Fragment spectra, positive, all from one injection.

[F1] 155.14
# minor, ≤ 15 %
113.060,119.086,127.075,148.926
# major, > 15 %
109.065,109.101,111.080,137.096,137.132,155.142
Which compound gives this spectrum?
Fragments with one fitting formula: 109.101 C8H13+. Formula: undetermined. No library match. Eluted at 0.1 min.

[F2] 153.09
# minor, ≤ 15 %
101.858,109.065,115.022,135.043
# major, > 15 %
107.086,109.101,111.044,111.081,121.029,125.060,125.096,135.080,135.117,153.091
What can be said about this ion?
Fragments with one fitting formula: 135.080 C9H11O+, 125.096 C8H13O+, 125.060 C7H9O2+, 111.081 C7H11O+, 111.044 C6H7O2+, 109.101 C8H13+, 109.065 C7H9O+, 107.086 C8H11+. Formula: undetermined. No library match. Eluted at 0.2 min.

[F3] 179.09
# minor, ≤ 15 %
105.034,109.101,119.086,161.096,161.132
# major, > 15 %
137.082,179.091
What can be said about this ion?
Fragments with one fitting formula: 137.082 C6H9N4+, 119.086 C9H11+, 109.101 C8H13+. Formula: undetermined. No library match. Eluted at 0.2 min.

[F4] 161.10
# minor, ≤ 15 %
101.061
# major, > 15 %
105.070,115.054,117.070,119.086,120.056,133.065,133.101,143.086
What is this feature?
Formula: undetermined. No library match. Eluted at 0.2 min.

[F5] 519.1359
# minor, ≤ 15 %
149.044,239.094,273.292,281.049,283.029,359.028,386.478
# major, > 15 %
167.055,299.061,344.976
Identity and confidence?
Likely siloxane background ion. Eluted at 0.4 min.

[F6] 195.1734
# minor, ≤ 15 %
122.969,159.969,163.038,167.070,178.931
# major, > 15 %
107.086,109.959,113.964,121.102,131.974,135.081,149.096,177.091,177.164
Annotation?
Fragments with one fitting formula: 121.102 C9H13+, 107.086 C8H11+. Formula: undetermined. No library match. Eluted at 0.5 min.

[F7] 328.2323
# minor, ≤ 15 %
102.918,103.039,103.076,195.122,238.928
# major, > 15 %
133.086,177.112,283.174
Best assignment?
Fragments with one fitting formula: 103.076 C5H11O2+. Formula: undetermined. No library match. Eluted at 0.6 min.

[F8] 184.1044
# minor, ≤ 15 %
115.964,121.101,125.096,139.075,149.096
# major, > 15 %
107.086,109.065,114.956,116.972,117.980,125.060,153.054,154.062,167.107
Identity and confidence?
Fragments with one fitting formula: 121.101 C9H13+, 107.086 C8H11+. Formula: undetermined. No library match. Eluted at 0.6 min.

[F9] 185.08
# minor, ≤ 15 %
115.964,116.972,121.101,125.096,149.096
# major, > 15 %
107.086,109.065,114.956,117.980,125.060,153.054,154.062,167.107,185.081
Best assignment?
Fragments with one fitting formula: 153.054 C8H9O3+, 125.096 C8H13O+, 125.060 C7H9O2+, 109.065 C7H9O+, 107.086 C8H11+. Formula: undetermined. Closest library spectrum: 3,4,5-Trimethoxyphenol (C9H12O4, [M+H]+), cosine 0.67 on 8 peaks; too weak to name it. Eluted at 0.6 min.

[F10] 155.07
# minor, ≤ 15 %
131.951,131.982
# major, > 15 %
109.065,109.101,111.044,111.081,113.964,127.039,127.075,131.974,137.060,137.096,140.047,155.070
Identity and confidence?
Fragments with one fitting formula: 127.075 C7H11O2+, 127.039 C6H7O3+, 111.081 C7H11O+, 111.044 C6H7O2+, 109.065 C7H9O+. Formula: undetermined. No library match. Eluted at 0.6 min.

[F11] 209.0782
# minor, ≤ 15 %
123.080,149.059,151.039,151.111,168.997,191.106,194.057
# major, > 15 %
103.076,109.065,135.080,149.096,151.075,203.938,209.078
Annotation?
Fragments with one fitting formula: 123.080 C8H11O+, 109.065 C7H9O+, 103.076 C5H11O2+. Formula: undetermined. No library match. Eluted at 0.6 min.

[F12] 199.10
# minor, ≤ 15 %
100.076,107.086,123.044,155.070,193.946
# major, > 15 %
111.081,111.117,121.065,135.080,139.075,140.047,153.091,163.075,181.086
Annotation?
Fragments with one fitting formula: 111.117 C8H15+, 107.086 C8H11+. Formula: undetermined. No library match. Eluted at 0.6 min.

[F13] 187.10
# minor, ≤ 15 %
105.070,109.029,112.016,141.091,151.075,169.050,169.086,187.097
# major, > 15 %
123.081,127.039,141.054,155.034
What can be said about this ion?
Formula: undetermined. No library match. Eluted at 0.7 min.

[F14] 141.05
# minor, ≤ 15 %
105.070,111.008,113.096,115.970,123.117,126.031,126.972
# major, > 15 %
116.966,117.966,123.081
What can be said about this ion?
Formula: undetermined. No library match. Eluted at 0.7 min.

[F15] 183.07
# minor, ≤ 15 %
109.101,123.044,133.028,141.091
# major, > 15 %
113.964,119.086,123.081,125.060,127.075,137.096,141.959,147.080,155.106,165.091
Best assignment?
Fragments with one fitting formula: 137.096 C9H13O+, 123.081 C8H11O+, 119.086 C9H11+, 109.101 C8H13+. Formula: undetermined. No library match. Eluted at 0.7 min.

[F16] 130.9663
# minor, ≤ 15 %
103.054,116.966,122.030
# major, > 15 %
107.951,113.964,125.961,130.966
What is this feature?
Likely inorganic or metal-containing ion. Eluted at 0.7 min.

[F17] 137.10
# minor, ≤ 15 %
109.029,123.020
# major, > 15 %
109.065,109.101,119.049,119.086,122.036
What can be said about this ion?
Formula: undetermined. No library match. Eluted at 0.7 min.

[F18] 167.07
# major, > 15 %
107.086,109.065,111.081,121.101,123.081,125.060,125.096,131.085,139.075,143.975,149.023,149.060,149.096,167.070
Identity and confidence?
Fragments with one fitting formula: 125.060 C7H9O2+, 123.081 C8H11O+, 111.081 C7H11O+, 109.065 C7H9O+, 107.086 C8H11+. Formula: undetermined. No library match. Eluted at 0.7 min.

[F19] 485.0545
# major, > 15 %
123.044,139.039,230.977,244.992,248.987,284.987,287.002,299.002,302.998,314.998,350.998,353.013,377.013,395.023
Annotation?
Fragments with one fitting formula: 123.044 C7H7O2+. Formula: undetermined. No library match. Eluted at 0.8 min.

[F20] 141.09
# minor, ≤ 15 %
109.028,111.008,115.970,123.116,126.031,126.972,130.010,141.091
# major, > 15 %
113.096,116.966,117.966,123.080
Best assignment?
Fragments with one fitting formula: 123.080 C8H11O+, 113.096 C7H13O+. Formula: undetermined. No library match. Eluted at 0.8 min.

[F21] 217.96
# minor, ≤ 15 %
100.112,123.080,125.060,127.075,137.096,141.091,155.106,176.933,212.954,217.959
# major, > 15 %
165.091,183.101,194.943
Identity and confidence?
Likely inorganic or metal-containing ion. A better scan would help confirm this. Eluted at 0.8 min.

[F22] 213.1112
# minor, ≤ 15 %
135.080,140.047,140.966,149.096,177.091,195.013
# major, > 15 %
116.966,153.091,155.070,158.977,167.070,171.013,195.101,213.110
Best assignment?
Fragments with one fitting formula: 155.070 C8H11O3+, 149.096 C10H13O+, 135.080 C9H11O+. Formula: undetermined. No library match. Eluted at 0.8 min.

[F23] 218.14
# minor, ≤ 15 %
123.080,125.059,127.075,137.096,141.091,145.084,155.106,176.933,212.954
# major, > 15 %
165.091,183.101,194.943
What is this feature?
Fragments with one fitting formula: 155.106 C9H15O2+. Formula: undetermined. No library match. Eluted at 0.8 min.

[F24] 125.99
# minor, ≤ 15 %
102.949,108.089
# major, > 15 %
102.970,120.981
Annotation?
Likely inorganic or metal-containing ion. Eluted at 0.8 min.

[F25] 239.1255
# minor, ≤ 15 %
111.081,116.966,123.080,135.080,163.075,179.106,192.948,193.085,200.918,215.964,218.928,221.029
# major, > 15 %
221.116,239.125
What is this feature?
Fragments with one fitting formula: 111.081 C7H11O+. Formula: undetermined. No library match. Eluted at 0.9 min.

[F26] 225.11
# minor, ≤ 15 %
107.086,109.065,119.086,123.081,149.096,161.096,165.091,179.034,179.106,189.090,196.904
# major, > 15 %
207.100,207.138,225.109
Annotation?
Formula: undetermined. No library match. Eluted at 0.9 min.

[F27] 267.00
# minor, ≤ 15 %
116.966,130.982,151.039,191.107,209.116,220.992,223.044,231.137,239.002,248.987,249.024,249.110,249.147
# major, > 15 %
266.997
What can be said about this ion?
Formula: undetermined. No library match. Eluted at 0.9 min.

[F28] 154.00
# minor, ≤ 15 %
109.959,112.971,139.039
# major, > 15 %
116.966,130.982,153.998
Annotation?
Likely inorganic or metal-containing ion. Eluted at 1.0 min.

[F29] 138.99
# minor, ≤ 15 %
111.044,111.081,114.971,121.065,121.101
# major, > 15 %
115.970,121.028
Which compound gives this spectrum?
Formula: undetermined. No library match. Eluted at 1.0 min.

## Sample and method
Organisms in the study include: Homo sapiens, Felis catus
Mass spectrometer: qExactive
Extract: 70% methanol swab extract
Method: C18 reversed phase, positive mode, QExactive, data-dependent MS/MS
Project: Fermentation Festival Samples GNPS
Keywords: Fermentation
